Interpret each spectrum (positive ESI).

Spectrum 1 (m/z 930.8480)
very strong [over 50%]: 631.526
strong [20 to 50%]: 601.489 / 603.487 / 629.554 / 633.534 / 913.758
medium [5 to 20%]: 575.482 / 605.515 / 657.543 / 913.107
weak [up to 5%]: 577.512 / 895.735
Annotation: Ion formula C59H112NO6+; adduct and structure open. Observed at 28.4 min.

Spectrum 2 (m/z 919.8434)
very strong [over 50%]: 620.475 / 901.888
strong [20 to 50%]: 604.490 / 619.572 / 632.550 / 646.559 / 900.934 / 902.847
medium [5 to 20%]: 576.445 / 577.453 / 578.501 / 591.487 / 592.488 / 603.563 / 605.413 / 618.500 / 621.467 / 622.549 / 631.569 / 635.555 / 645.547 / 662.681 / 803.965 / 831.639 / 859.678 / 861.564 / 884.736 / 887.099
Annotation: Ion formula probably C57H111N2O6+. This ion alone may not settle the call. Observed at 28.4 min.

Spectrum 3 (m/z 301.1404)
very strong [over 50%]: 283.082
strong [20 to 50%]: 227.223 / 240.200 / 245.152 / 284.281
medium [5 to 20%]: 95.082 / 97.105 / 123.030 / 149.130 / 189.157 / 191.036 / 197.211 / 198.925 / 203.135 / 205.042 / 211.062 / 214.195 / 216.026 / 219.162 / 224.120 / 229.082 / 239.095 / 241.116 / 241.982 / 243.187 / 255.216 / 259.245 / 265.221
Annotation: Ion formula probably C16H22NaO4+. This scan alone may not settle the call. Some main peaks are unassigned, so the spectrum may be mixed. Observed at 28.6 min.

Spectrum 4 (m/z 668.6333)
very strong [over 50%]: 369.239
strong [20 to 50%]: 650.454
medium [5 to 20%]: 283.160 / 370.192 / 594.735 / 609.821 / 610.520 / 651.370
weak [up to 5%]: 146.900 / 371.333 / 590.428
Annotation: Ion formula probably C45H82NO2+. This scan alone may not settle the call. Some main peaks are unassigned, so the spectrum may be mixed. Observed at 28.7 min.

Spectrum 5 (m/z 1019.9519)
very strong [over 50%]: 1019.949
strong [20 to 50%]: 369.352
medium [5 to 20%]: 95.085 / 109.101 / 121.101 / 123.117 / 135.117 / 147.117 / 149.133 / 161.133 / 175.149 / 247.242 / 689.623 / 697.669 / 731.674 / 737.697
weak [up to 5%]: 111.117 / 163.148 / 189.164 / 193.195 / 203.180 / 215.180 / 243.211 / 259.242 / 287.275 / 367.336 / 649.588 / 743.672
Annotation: C72H123O2+; most likely C72H122O2 as [M+H]+. No structure assigned. This scan alone may not settle the call. Estimated probability 0.71. Observed at 28.7 min.
Chance of each structure for C72H122O2 [M+H]+: CC(C)CCCC(C)C1CCC2C3CC=C4CC(CCCCCCCCC=CCCCCCCCC(=O)OC5CCC6(C)C(=CCC7C6CCC6(C)C(C(C)CCCC(C)C)CCC76)C5)CCC4(C)C3CCC12C 0.25 | other 0.75
Peaks: m/z 1019.949 precursor | m/z 743.672 C52H87O2+ | m/z 737.697 C54H89+ | m/z 689.623 C48H81O2+ | m/z 369.352 C27H45+ | m/z 367.336 C27H43+ | m/z 259.242 C19H31+ | m/z 247.242 C18H31+ | m/z 243.211 C18H27+ | m/z 215.180 C16H23+ | m/z 203.180 C15H23+ | m/z 193.195 C14H25+ | m/z 189.164 C14H21+ | m/z 175.149 C13H19+ | m/z 163.148 C12H19+ | m/z 161.133 C12H17+ | m/z 149.133 C11H17+ | m/z 147.117 C11H15+ | m/z 135.117 C10H15+ | m/z 123.117 C9H15+ | m/z 121.101 C9H13+ | m/z 111.117 C8H15+ | m/z 109.101 C8H13+ | m/z 95.085 C7H11+

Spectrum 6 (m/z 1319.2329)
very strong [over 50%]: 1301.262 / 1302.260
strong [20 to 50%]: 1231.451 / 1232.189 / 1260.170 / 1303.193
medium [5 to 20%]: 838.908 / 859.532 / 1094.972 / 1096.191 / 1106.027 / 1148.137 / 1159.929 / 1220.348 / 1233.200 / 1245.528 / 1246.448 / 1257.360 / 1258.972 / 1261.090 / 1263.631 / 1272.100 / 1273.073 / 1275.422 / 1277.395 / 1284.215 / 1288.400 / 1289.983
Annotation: Ion formula probably C90H160NO4+. This ion alone may not settle the call. Observed at 28.8 min.

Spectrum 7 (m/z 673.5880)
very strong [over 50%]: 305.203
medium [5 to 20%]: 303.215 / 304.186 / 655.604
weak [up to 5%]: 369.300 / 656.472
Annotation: Ion formula C45H78NaO2+; adduct and structure open. This scan alone may not settle the call. Some main peaks are unassigned, so the spectrum may be mixed. Observed at 28.9 min.

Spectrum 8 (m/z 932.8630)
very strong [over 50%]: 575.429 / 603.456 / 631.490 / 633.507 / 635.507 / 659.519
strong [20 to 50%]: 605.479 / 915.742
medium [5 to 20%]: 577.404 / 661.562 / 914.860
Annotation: Ion formula probably C59H114NO6+. Some main peaks are unassigned, so the spectrum may be mixed. Observed at 28.9 min.

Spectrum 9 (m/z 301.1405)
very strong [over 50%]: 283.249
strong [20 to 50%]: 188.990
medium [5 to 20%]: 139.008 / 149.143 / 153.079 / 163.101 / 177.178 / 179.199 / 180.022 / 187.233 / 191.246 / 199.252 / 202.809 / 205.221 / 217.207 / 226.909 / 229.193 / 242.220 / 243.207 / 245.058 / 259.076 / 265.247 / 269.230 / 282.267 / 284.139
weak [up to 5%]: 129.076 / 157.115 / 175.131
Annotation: Ion formula probably C16H22NaO4+. This scan alone may not settle the call. Some main peaks are unassigned, so the spectrum may be mixed. Observed at 29.0 min.

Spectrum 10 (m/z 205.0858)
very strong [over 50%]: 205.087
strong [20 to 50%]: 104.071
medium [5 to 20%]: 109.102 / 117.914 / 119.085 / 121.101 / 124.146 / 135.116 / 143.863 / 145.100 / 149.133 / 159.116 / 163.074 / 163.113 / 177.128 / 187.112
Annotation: Ion formula C12H13O3+; adduct and structure open. This scan alone may not settle the call. Observed at 29.0 min.

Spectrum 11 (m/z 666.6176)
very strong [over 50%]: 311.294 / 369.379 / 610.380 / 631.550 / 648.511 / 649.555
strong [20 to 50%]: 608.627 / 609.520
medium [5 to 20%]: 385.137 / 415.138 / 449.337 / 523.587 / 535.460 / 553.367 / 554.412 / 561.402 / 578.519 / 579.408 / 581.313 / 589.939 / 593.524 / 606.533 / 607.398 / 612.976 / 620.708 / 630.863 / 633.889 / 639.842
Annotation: Ion formula probably C45H80NO2+. This scan alone may not settle the call. Some main peaks are unassigned, so the spectrum may be mixed. Observed at 29.3 min.

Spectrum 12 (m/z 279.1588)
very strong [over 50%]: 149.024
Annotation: C16H23O4+; most likely C16H22O4 as [M+H]+. No structure assigned. Likely class: Benzene and substituted derivatives. Estimated probability 0.82. Observed at 29.5 min.
Chance of each structure for C16H22O4 [M+H]+: Dibutyl phthalate, CCCCOC(=O)c1ccccc1C(=O)OCCCC 0.27 | Diisobutyl phthalate, CC(C)COC(=O)c1ccccc1C(=O)OCC(C)C 0.07 | Octyl hydrogen phthalate, CCCCCCCCOC(=O)c1ccccc1C(=O)O 0.06 | other 0.60
Peaks: m/z 149.024 C8H5O3+

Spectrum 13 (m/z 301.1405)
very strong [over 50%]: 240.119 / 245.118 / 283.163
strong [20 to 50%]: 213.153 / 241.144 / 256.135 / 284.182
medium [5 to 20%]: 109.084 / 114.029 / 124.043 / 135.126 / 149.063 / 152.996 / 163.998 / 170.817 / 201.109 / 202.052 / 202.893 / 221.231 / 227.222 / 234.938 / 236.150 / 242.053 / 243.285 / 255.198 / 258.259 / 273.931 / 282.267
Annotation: Ion formula probably C16H22NaO4+. This scan alone may not settle the call. Some main peaks are unassigned, so the spectrum may be mixed. Observed at 29.5 min.

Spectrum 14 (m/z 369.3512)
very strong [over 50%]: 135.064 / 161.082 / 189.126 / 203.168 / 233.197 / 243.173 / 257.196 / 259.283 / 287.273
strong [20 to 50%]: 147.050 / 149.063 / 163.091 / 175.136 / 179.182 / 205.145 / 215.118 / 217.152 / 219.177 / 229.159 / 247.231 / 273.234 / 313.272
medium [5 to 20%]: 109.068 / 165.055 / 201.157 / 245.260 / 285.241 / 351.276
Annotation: Ion formula probably C27H45+. This scan alone may not settle the call. Some main peaks are unassigned, so the spectrum may be mixed. Observed at 29.7 min.

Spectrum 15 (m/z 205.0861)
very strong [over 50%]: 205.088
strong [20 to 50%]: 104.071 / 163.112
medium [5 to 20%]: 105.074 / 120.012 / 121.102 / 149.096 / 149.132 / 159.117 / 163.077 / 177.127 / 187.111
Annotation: Ion formula probably C12H13O3+. This scan alone may not settle the call. Observed at 29.7 min.

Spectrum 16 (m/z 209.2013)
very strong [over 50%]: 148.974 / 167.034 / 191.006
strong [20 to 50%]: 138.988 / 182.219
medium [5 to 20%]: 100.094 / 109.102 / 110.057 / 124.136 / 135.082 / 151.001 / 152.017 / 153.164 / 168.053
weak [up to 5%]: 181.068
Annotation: Ion formula C13H25N2+; adduct and structure open. This scan alone may not settle the call. Some main peaks are unassigned, so the spectrum may be mixed. Observed at 29.9 min.

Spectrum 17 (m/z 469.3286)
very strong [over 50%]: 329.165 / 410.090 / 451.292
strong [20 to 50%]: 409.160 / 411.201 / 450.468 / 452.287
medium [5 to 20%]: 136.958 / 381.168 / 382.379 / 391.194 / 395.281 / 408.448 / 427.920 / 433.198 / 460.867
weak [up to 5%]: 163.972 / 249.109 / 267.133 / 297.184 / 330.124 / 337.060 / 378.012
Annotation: Ion formula probably C28H46NaO4+. This ion alone may not settle the call. Some main peaks are unassigned, so the spectrum may be mixed. Observed at 30.0 min.

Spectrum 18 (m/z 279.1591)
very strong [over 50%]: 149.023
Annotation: C16H23O4+; most likely C16H22O4 as [M+H]+. No structure assigned. Likely class: Benzene and substituted derivatives. Estimated probability 0.85. Observed at 30.0 min.
Chance of each structure for C16H22O4 [M+H]+: Dibutyl phthalate, CCCCOC(=O)c1ccccc1C(=O)OCCCC 0.32 | Diisobutyl phthalate, CC(C)COC(=O)c1ccccc1C(=O)OCC(C)C 0.07 | Octyl hydrogen phthalate, CCCCCCCCOC(=O)c1ccccc1C(=O)O 0.05 | Butyl isobutyl phthalate, CCCCOC(=O)c1ccccc1C(=O)OCC(C)C 0.03 | other 0.53
Peaks: m/z 149.023 C8H5O3+

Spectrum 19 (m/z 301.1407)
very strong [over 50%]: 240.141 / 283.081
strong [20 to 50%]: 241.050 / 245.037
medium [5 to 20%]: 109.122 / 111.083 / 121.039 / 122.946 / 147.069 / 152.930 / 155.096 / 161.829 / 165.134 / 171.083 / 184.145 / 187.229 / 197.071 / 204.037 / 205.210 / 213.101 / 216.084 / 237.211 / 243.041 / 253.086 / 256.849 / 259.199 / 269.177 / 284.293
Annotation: Ion formula probably C16H22NaO4+. This scan alone may not settle the call. Some main peaks are unassigned, so the spectrum may be mixed. Observed at 30.2 min.

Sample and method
Source: Homo sapiens
Acquired on: LTQ Velos ETD
Clinical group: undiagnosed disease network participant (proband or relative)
Material: blood plasma
Method: LC-MS/MS lipidomics, positive mode
Data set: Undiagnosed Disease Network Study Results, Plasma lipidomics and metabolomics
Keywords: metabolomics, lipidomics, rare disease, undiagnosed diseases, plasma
